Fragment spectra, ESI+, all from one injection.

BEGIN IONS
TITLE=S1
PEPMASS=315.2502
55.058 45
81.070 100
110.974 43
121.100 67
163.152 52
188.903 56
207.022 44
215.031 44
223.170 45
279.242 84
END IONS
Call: Low-mass fragments fit 81.070 C6H9+. No confident formula. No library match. tR 28.5 min.

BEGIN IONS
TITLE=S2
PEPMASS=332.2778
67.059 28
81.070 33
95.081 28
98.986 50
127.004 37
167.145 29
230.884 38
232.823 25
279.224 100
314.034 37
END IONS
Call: Low-mass fragments fit 81.070 C6H9+. No confident formula. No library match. tR 28.5 min.

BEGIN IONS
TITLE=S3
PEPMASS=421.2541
71.087 8 C5H11+
261.037 45
277.102 31
361.236 100 C20H34NaO4+ (loss of C2H4O2)
END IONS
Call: Tentative composition C22H38NaO6+. tR 28.5 min.

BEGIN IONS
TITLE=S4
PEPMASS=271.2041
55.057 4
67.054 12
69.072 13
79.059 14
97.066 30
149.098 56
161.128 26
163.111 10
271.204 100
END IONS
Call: Tentative composition C19H27O+. tR 28.7 min.

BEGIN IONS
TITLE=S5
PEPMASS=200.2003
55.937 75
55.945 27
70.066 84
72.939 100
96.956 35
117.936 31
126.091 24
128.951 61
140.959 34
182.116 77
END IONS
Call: Ion C12H26NO+, likely [M+H]+ of C12H25NO; structure open. Some main peaks are unassigned, so the spectrum may be mixed. tR 28.7 min.

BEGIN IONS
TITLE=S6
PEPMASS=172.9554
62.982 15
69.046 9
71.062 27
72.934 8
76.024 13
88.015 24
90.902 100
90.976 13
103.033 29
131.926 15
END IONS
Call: Reads as inorganic or metal-containing ion. tR 28.7 min.

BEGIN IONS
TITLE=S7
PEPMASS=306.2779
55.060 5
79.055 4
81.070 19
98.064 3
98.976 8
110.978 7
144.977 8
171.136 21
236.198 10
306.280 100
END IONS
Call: Tentative composition C20H36NO+. tR 28.7 min.

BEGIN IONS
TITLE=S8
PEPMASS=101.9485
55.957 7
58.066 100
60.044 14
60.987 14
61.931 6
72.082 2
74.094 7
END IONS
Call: No confident formula. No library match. tR 28.7 min.

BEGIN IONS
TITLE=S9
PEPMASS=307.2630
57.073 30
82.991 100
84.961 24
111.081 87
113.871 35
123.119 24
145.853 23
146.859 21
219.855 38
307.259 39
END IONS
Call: Tentative composition C20H35O2+. Some main peaks are unassigned, so the spectrum may be mixed. tR 29.0 min.

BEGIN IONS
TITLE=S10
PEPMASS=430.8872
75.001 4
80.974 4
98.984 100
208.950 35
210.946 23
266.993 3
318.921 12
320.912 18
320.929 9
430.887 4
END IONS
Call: Reads as inorganic or metal-containing ion. tR 29.0 min.

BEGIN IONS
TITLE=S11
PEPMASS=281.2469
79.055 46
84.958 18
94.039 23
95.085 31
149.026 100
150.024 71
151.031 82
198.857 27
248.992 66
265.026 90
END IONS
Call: Tentative composition C18H33O2+. The call may need more than this one scan. Some main peaks are unassigned, so the spectrum may be mixed. tR 29.0 min.

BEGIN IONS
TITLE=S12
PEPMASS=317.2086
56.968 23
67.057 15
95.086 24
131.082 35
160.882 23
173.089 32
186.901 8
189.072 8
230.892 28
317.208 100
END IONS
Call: Low-mass fragments fit 95.086 C7H11+. No confident formula. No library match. tR 29.1 min.

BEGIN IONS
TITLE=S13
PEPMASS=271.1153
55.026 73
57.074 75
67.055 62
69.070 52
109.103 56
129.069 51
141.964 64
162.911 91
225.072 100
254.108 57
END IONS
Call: Low-mass fragments fit 69.070 C5H9+, 67.055 C5H7+. No confident formula. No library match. tR 29.1 min.

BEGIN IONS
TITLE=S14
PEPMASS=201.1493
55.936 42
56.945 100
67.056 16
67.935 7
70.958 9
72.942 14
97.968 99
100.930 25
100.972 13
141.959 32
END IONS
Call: Reads as inorganic or metal-containing ion. tR 29.2 min.

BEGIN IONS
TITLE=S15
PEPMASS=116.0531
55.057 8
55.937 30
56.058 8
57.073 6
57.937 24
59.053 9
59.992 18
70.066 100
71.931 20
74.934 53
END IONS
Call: Tentative composition C5H10NS+. The call may need more than this one scan. Some main peaks are unassigned, so the spectrum may be mixed. tR 29.2 min.

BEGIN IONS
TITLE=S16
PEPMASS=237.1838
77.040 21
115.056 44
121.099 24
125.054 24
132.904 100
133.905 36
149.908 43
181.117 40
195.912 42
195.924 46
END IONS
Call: Ion C15H25O2+, likely [M+H]+ of C15H24O2; structure open. Some main peaks are unassigned, so the spectrum may be mixed. tR 29.3 min.

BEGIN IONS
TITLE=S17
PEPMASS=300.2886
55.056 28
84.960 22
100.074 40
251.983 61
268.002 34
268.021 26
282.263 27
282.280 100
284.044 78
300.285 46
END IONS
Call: Ion C18H38NO2+, likely [M+H]+ of C18H37NO2; structure open. Some main peaks are unassigned, so the spectrum may be mixed. tR 29.3 min.

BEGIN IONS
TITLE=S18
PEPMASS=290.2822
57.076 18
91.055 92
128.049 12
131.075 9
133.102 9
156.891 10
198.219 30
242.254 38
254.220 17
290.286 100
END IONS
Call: Tentative composition C20H36N+. tR 29.3 min.

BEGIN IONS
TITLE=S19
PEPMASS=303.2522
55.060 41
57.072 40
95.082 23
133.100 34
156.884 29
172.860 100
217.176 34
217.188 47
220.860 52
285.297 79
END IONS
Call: Tentative composition C17H35O4+. tR 29.4 min.

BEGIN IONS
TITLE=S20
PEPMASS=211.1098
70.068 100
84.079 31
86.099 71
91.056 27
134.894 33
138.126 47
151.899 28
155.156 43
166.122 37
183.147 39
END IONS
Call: No confident formula. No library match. tR 29.4 min.

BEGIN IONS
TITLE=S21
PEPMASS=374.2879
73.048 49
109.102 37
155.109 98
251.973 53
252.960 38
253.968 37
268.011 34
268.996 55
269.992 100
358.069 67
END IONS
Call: Low-mass fragments fit 109.102 C8H13+. No confident formula. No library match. tR 29.4 min.

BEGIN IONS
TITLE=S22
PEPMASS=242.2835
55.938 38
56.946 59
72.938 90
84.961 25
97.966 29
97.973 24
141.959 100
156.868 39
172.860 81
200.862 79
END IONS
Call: Tentative composition C16H36N+. Some main peaks are unassigned, so the spectrum may be mixed. tR 29.5 min.

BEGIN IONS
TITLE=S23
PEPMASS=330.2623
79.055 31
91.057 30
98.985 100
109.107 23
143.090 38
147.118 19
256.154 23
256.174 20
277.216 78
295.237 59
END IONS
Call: Tentative composition C18H36NO4+. tR 29.5 min.

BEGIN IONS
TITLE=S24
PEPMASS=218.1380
56.054 5
59.054 5
70.069 9
84.082 28 C5H10N+
128.102 13
135.927 7
152.104 8
156.102 22 C8H14NO2+ (loss of C2H6O2)
182.115 6
200.128 100 C10H18NO3+ (loss of H2O)
END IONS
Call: Tentative composition C10H20NO4+. This ion alone may not settle the call. tR 29.6 min.

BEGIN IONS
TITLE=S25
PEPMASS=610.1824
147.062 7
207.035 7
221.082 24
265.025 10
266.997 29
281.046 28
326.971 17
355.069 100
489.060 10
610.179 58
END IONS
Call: Reads as siloxane background ion. A better scan would help confirm this. tR 29.7 min.

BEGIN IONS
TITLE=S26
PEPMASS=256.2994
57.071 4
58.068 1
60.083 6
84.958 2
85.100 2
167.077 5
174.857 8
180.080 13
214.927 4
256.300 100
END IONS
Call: Tentative composition C17H38N+. tR 29.7 min.

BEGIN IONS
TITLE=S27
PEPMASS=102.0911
55.958 3
57.891 3
58.066 100 C3H8N+ (loss of C2H4O)
60.047 3
60.991 16
72.080 11 C4H10N+ (loss of CH2O)
74.095 19
END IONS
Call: Tentative composition C5H12NO+. tR 29.7 min.

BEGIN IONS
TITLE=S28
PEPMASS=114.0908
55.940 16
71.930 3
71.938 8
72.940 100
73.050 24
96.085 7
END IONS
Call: The ion is C6H12NO+. This ion alone may not settle the call. Some main peaks are unassigned, so the spectrum may be mixed. tR 29.7 min.

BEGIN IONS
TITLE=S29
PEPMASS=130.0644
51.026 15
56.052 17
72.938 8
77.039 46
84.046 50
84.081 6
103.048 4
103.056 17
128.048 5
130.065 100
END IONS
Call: Tentative composition C9H8N+. The call may need more than this one scan. tR 29.7 min.

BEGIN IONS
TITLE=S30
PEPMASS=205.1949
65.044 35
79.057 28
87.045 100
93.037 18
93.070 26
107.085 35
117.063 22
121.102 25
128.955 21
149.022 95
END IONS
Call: The ion is C15H25+. Some main peaks are unassigned, so the spectrum may be mixed. tR 29.7 min.

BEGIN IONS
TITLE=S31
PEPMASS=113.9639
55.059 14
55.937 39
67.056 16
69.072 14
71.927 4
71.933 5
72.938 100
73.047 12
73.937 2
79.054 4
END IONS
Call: Reads as inorganic or metal-containing ion. tR 29.8 min.

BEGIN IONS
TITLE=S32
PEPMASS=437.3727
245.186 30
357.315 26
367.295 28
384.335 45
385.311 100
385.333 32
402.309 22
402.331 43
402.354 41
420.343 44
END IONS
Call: No confident formula. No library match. tR 29.8 min.

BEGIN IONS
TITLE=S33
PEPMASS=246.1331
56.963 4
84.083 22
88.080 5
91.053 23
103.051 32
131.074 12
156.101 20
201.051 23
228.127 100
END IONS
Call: Tentative composition C11H20NO5+. The call may need more than this one scan. tR 29.8 min.

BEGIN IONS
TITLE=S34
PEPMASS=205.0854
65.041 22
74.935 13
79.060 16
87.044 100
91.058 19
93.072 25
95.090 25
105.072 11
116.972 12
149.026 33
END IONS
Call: The ion is C12H13O3+. A better scan would help confirm this. Some main peaks are unassigned, so the spectrum may be mixed. tR 29.8 min.

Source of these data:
Source given for the study: vinegar
Mass spectrometer: Agilent 5977B,  TripleTOF5600
Material: commercial vinegar
Data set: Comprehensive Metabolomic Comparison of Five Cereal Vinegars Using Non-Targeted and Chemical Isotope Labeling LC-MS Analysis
